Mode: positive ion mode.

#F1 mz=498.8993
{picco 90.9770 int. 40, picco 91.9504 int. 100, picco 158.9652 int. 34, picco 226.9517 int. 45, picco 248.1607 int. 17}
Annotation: Likely inorganic or metal-containing ion. tR 2206 s. Collision energy 27.5.

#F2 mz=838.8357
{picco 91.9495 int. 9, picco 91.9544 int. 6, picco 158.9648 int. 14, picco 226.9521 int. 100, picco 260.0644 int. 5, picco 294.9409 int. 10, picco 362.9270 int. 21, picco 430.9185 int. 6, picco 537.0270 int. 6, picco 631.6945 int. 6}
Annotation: Likely salt cluster ion: C12H8O20F6Na11+. tR 2206 s. Collision energy 27.5.

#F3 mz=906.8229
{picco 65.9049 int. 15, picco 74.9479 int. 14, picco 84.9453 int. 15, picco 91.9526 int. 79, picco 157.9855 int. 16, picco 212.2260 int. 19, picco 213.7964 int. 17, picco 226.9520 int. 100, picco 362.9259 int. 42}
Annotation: Likely salt cluster ion: C13H13O26Na14+. tR 2208 s. Collision energy 27.5.

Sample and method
Instrument: Thermo Q Exactive Orbitrap
Run type: pooled QC
Sample: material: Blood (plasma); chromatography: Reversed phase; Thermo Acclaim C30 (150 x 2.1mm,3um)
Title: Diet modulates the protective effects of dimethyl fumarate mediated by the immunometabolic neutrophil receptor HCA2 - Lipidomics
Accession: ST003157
